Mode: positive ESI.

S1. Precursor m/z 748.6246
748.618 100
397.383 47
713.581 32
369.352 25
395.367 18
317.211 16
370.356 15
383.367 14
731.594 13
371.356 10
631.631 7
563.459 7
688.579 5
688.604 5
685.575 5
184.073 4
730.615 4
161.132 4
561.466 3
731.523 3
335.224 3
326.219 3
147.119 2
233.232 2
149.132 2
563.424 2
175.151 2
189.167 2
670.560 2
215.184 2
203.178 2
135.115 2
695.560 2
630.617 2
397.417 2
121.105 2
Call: Neutral losses: C2H4O2 to 688.604. Low-mass fragments fit 161.132 C12H17+. No formula scored well. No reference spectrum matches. It comes off at 8.5 min.

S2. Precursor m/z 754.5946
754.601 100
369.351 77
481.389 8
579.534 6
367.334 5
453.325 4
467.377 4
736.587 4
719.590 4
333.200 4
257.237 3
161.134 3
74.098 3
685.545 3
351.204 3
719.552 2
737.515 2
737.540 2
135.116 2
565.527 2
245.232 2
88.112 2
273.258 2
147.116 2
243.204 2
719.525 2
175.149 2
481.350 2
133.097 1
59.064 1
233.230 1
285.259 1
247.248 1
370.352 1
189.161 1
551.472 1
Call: Likely formula C47H76O6 ([M+NH4]+, ion C47H80NO6+). Class: Steroids and steroid derivatives. A better scan would help confirm this. It comes off at 8.5 min.
Peak assignments: 754.601: precursor; 736.587: C47H78NO5+ (loss of H2O); 579.534: C37H71O4+ (loss of C10H9NO2); 481.389: C29H53O5+; 369.351: C27H45+; 161.134: C12H17+
Chance of each structure for C47H76O6 [M+NH4]+: 0.07 CCCCCC(C=CC1C2CC(OO2)C1CC=CCCCC(=O)OC1CCC2(C)C(=CCC3C2CCC2(C)C(C(C)CCCC(C)C)CCC32)C1)OO; 0.07 CCCCCC(O)C=CC1C(=O)CC(O)C1CC(=O)CCCCC(=O)OC1CCC2(C)C(=CCC3C2CCC2(C)C(C(C)CCCC(C)C)CCC32)C1 (in silico); 0.05 CCCCCC=CCC(C=CC1C2CC(OO2)C1CCCC(=O)OC1CCC2(C)C(=CCC3C2CCC2(C)C(C(C)CCCC(C)C)CCC32)C1)OO; 0.04 CCCCCC=CC=CC1CC(C(CC=CCCCC(=O)OC2CCC3(C)C(=CCC4C3CCC3(C)C(C(C)CCCC(C)C)CCC43)C2)OO)OO1; 0.77 none of these

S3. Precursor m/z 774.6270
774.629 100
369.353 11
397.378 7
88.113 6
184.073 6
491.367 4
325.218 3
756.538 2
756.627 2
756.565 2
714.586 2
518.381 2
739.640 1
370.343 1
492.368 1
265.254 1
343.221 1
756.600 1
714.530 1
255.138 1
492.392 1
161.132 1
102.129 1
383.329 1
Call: Low-mass fragments fit 161.132 C12H17+, 88.113 C5H14N+. No formula scored well. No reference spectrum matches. It comes off at 8.9 min.

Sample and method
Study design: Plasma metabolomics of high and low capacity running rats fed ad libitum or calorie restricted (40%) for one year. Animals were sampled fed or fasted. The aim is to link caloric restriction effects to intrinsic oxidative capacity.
Run type: pooled QC
Method: reversed phase LC-QTOF
Title: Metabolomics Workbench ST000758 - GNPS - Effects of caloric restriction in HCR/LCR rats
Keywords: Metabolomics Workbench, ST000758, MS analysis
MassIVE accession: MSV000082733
